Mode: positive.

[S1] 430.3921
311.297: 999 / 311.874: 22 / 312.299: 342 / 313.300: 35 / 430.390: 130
[M]+ of C25H52NO4; a weak lead is bis(2-hydroxyethyl)-methyl-(2-octadecanoyloxyethyl)azanium, CCCCCCCCCCCCCCCCCC(=O)OCC[N+](C)(CCO)CCO or something close to it. RT = 8.8 min.
Structure candidates, most likely first: bis(2-hydroxyethyl)-methyl-(2-octadecanoyloxyethyl)azanium, CCCCCCCCCCCCCCCCCC(=O)OCC[N+](C)(CCO)CCO as [M]+ (0.62) | 2-(2-prop-2-enoxyethoxy)ethyl octadecanoate, C=CCOCCOCCOC(=O)CCCCCCCCCCCCCCCCC as [M+NH4]+ (0.04) | 2-[2-[2-(methylamino)ethoxy]ethoxy]ethyl octadecanoate, CCCCCCCCCCCCCCCCCC(=O)OCCOCCOCCNC as [M+H]+ (0.03) | something else (0.31)
Peak assignments: 311.297 C20H39O2+ (C5H13NO2 lost) | 430.390 C25H52NO4+ (precursor)

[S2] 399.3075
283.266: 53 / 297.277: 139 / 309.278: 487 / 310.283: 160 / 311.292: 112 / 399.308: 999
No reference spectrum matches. Ranked ion formulas (unconfirmed): C23H43O5+, score 0.44. RT = 8.8 min

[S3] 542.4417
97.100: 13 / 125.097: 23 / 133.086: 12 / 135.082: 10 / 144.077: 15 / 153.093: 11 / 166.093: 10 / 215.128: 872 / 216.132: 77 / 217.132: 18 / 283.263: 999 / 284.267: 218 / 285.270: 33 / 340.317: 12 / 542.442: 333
Ion formula probably C31H60NO6+. RT = 8.8 min.
Structure candidates for C31H60NO6 [M]+, most likely first: CCCCCCCCCCCCCCCC(=O)OCC[N+](C)(C)CCOC(=O)CCCCCCCC(=O)O (in silico) (0.15) | something else (0.85)
Peak assignments: 215.128 C11H19O4+ | 283.263 C18H35O2+ | 542.442 C31H60NO6+ (precursor)

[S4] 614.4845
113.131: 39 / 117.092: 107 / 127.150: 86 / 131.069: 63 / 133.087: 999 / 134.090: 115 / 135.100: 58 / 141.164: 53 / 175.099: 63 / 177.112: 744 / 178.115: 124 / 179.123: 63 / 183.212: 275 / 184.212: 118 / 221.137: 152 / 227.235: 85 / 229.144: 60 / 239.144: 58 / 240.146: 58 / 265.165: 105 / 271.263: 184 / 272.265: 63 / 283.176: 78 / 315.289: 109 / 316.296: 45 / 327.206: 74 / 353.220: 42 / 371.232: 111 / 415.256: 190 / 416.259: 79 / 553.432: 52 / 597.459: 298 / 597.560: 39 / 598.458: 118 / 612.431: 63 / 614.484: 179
[M+NH4]+ of C31H64O10; a weak lead is CCCCCCCCCCCCCOCCOCCOCCOCCOCCOCCOCCOCCOCCO or something close to it. Class: Organooxygen compounds. RT = 9.0 min.
Structure candidates for C31H64O10 [M+NH4]+, most likely first: CCCCCCCCCCCCCOCCOCCOCCOCCOCCOCCOCCOCCOCCO (0.37) | CC(C)CCCCCCCCCCOCCOCCOCCOCCOCCOCCOCCOCCOCCO (0.06) | CCCCCCCCCCC(C)COCCOCCOCCOCCOCCOCCOCCOCCOCCO (0.04) | something else (0.53)
Peak assignments: 117.092 C6H13O2+ | 131.069 C6H11O3+ | 133.087 C6H13O3+ | 135.100 C6H15O3+ | 141.164 C10H21+ | 183.212 C13H27+ | 221.137 C10H21O5+ | 227.235 C15H31O+ | 229.144 C12H21O4+ | 239.144 C17H19O+ | 240.146 C9H22NO6+ | 265.165 C12H25O6+ | 271.263 C17H35O2+ | 283.176 C12H27O7+ | 315.289 C19H39O3+ | 371.232 C16H35O9+ | 415.256 C18H39O10+ (C13H29N lost) | 553.432 C29H61O9+ (C2H7NO lost) | 597.459 C31H65O10+ (NH3 lost) | 598.458 C30H64NO10+ (CH4 lost) | 614.484 C31H68NO10+ (precursor)

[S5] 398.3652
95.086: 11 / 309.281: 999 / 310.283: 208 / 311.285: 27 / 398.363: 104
[M]+ of C24H48NO3; a weak lead is CCCCCCCCC=CCCCCCCCC(=O)OCC[N+](C)(C)CCO or something close to it. Class: Fatty Acyls. RT = 8.4 min.
Structure candidates for C24H48NO3 [M]+, most likely first: CCCCCCCCC=CCCCCCCCC(=O)OCC[N+](C)(C)CCO (0.58) | something else (0.42)
Peak assignments: 309.281 C20H37O2+ (C4H11NO lost) | 398.363 C24H48NO3+ (precursor)

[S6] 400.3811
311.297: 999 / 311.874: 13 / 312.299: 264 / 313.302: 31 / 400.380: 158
[M]+ of C24H50NO3; a weak lead is 2-hydroxyethyl-dimethyl-(2-octadecanoyloxyethyl)azanium, CCCCCCCCCCCCCCCCCC(=O)OCC[N+](C)(C)CCO or something close to it. RT = 8.9 min.
Structure candidates for C24H50NO3 [M]+, most likely first: 2-hydroxyethyl-dimethyl-(2-octadecanoyloxyethyl)azanium, CCCCCCCCCCCCCCCCCC(=O)OCC[N+](C)(C)CCO (0.59) | something else (0.41)
Peak assignments: 311.297 C20H39O2+ (C4H11NO lost) | 400.380 C24H50NO3+ (precursor)

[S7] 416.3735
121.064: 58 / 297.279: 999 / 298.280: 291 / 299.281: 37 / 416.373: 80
The ion is C24H50NO4+. This scan alone may not settle the call. RT = 8.4 min.
Peak assignments: 121.064 C8H9O+ | 297.279 C19H37O2+ (C5H13NO2 lost) | 416.373 C24H50NO4+ (precursor)

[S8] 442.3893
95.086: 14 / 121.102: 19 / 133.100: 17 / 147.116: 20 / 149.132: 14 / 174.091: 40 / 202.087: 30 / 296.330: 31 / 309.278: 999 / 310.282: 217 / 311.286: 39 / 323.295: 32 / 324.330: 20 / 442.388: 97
Ion formula probably C26H52NO4+. This scan alone may not settle the call. RT = 8.7 min.
Peak assignments: 309.278 C20H37O2+ (C6H15NO2 lost) | 442.388 C26H52NO4+ (precursor)

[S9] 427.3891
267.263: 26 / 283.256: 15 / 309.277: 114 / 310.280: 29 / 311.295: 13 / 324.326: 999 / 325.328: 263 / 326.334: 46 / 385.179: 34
[M+H]+ of C25H50N2O3; a weak lead is carboxymethyl-dimethyl-[3-(octadecanoylamino)propyl]azanium, CCCCCCCCCCCCCCCCCC(=O)NCCC[N+](C)(C)CC(=O)[O-] or something close to it. RT = 8.6 min.
Structure candidates for C25H50N2O3 [M+H]+, most likely first: carboxymethyl-dimethyl-[3-(octadecanoylamino)propyl]azanium, CCCCCCCCCCCCCCCCCC(=O)NCCC[N+](C)(C)CC(=O)[O-] (0.68) | CC(C)CCCCCCCCCCCCCCC(=O)NCCC[N+](C)(C)CC(=O)[O-] (0.06) | something else (0.26)
Peak assignments: 309.277 C20H37O2+ (C5H14N2O lost) | 324.326 C21H42NO+ (C4H9NO2 lost)

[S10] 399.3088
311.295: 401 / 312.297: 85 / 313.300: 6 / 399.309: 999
[M+Na]+ of C21H44O5; a weak lead is 2-[2-[2-(2-tridecan-7-yloxyethoxy)ethoxy]ethoxy]ethanol, CCCCCCC(CCCCCC)OCCOCCOCCOCCO or something close to it. Class: Organooxygen compounds. Another ion of the same compound would help confirm this. RT = 9.2 min.
Peak assignments: 311.295 C20H39O2+ (CH5NaO3 lost) | 399.309 C21H44NaO5+ (precursor)

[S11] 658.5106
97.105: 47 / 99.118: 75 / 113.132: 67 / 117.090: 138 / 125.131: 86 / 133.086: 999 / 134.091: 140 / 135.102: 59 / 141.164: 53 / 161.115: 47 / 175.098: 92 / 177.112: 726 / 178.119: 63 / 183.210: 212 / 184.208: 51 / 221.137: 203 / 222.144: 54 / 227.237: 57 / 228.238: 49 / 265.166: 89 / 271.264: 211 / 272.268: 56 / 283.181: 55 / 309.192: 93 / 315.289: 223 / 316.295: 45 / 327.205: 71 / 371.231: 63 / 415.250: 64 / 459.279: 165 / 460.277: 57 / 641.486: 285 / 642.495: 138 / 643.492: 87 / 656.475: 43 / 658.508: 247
[M+NH4]+ of C33H68O11; a weak lead is C13-Alcohol-10-ethoxylate, CCCCCCCCCCCCCOCCOCCOCCOCCOCCOCCOCCOCCOCCOCCO or something close to it. Class: Organooxygen compounds. RT = 9.0 min.
Structure candidates for C33H68O11 [M+NH4]+, most likely first: C13-Alcohol-10-ethoxylate, CCCCCCCCCCCCCOCCOCCOCCOCCOCCOCCOCCOCCOCCOCCO (0.41) | CC(C)CCCCCCCCCCOCCOCCOCCOCCOCCOCCOCCOCCOCCOCCO (0.04) | something else (0.55)
Peak assignments: 99.118 C7H15+ | 113.132 C8H17+ | 117.090 C6H13O2+ | 125.131 C9H17+ | 133.086 C6H13O3+ | 135.102 C6H15O3+ | 141.164 C10H21+ | 175.098 C8H15O4+ | 183.210 C13H27+ | 184.208 C12H26N+ | 221.137 C10H21O5+ | 227.237 C15H31O+ | 265.166 C12H25O6+ | 271.264 C17H35O2+ | 309.192 C14H29O7+ | 315.289 C19H39O3+ | 371.231 C16H35O9+ | 415.250 C18H39O10+ | 459.279 C20H43O11+ (C13H29N lost) | 460.277 C19H42NO11+ (C14H30 lost) | 641.486 C33H69O11+ (NH3 lost) | 658.508 C33H72NO11+ (precursor)

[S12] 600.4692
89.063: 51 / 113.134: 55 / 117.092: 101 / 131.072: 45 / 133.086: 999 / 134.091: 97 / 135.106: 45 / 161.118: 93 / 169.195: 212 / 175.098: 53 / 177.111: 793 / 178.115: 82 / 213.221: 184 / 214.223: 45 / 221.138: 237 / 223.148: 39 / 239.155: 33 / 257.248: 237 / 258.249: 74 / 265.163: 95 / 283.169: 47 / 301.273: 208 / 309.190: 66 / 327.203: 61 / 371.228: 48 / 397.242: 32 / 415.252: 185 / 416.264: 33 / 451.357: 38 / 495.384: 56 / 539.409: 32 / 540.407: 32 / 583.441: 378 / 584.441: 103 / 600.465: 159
[M+NH4]+ of C30H62O10; a weak lead is Polidocanol, CCCCCCCCCCCCOCCOCCOCCOCCOCCOCCOCCOCCOCCO or something close to it. Class: Organooxygen compounds. RT = 8.6 min.
Structure candidates for C30H62O10 [M+NH4]+, most likely first: Polidocanol, CCCCCCCCCCCCOCCOCCOCCOCCOCCOCCOCCOCCOCCO (0.58) | something else (0.42)
Peak assignments: 113.134 C8H17+ | 117.092 C6H13O2+ | 133.086 C6H13O3+ | 161.118 C8H17O3+ | 169.195 C12H25+ | 175.098 C8H15O4+ | 213.221 C14H29O+ | 221.138 C10H21O5+ | 257.248 C16H33O2+ | 265.163 C12H25O6+ | 283.169 C19H23O2+ | 301.273 C18H37O3+ | 309.190 C14H29O7+ | 327.203 C14H31O8+ | 371.228 C16H35O9+ | 415.252 C18H39O10+ (C12H27N lost) | 495.384 C26H55O8+ (C4H11NO2 lost) | 583.441 C30H63O10+ (NH3 lost) | 584.441 C29H62NO10+ (CH4 lost) | 600.465 C30H66NO10+ (precursor)

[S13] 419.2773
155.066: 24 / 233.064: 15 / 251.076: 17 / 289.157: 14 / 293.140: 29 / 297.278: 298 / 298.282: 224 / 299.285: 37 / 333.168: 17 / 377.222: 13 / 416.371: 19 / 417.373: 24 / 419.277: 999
Ion formula probably C23H40NaO5+. Another ion of the same compound would help confirm this. RT = 8.5 min.
Peak assignments: 155.066 C6H12NaO3+ | 297.278 C19H37O2+ (C4H3NaO3 lost) | 333.168 C17H26NaO5+ (C6H14 lost) | 419.277 C23H40NaO5+ (precursor)

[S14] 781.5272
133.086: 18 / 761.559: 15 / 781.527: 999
[M+Na]+ of C38H78O14; a weak lead is CCCCCCCCCCCCOCCOCCOCCOCCOCCOCCOCCOCCOCCOCCOCCOCCOCCO or something close to it. Class: Organooxygen compounds. Another ion of the same compound would help confirm this. RT = 8.5 min.
Peak assignments: 133.086 C6H13O3+ | 781.527 C38H78NaO14+ (precursor)

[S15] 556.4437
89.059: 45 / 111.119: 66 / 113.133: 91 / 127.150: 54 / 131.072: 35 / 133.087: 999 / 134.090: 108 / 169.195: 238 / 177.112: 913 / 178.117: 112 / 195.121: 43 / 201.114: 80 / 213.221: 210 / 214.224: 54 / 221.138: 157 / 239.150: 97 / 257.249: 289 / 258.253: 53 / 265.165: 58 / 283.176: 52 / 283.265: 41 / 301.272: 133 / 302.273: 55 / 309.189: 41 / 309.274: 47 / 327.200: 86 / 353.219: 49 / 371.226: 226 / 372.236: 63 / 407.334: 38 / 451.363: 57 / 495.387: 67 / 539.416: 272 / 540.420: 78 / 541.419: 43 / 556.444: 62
[M+NH4]+ of C28H58O9; a weak lead is Octaethylene glycol monododecyl ether, CCCCCCCCCCCCOCCOCCOCCOCCOCCOCCOCCOCCO or something close to it. RT = 8.6 min.
Structure candidates for C28H58O9 [M+NH4]+, most likely first: Octaethylene glycol monododecyl ether, CCCCCCCCCCCCOCCOCCOCCOCCOCCOCCOCCOCCO (0.60) | something else (0.40)
Peak assignments: 89.059 C4H9O2+ | 113.133 C8H17+ | 133.087 C6H13O3+ | 169.195 C12H25+ | 195.121 C8H19O5+ | 201.114 C10H17O4+ | 213.221 C14H29O+ | 221.138 C10H21O5+ | 239.150 C10H23O6+ | 257.249 C16H33O2+ | 265.165 C12H25O6+ | 283.176 C12H27O7+ | 283.265 C18H35O2+ | 301.272 C18H37O3+ | 327.200 C14H31O8+ | 371.226 C16H35O9+ (C12H27N lost) | 451.363 C24H51O7+ (C4H11NO2 lost) | 495.387 C26H55O8+ (C2H7NO lost) | 539.416 C28H59O9+ (NH3 lost) | 556.444 C28H62NO9+ (precursor)

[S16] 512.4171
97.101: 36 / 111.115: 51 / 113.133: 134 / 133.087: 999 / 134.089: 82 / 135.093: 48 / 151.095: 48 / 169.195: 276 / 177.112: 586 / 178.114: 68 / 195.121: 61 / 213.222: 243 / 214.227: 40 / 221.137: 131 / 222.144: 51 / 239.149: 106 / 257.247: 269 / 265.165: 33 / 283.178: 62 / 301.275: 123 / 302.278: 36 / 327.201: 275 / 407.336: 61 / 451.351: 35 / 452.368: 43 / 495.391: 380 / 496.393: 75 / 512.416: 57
[M+NH4]+ of C26H54O8; a weak lead is Dodecylheptaglycol, CCCCCCCCCCCCOCCOCCOCCOCCOCCOCCOCCO or something close to it. Class: Organooxygen compounds. RT = 8.6 min.
Structure candidates for C26H54O8 [M+NH4]+, most likely first: Dodecylheptaglycol, CCCCCCCCCCCCOCCOCCOCCOCCOCCOCCOCCO (0.63) | something else (0.37)
Peak assignments: 111.115 C8H15+ | 113.133 C8H17+ | 133.087 C6H13O3+ | 151.095 C6H15O4+ | 169.195 C12H25+ | 195.121 C8H19O5+ | 213.222 C14H29O+ | 221.137 C10H21O5+ | 239.149 C10H23O6+ | 257.247 C16H33O2+ | 283.178 C12H27O7+ | 327.201 C14H31O8+ (C12H27N lost) | 407.336 C22H47O6+ (C4H11NO2 lost) | 495.391 C26H55O8+ (NH3 lost) | 512.416 C26H58NO8+ (precursor)

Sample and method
Source given for the study: Homo sapiens
Acquired on: maXis
This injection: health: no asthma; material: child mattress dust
Data set: Mattress Dust
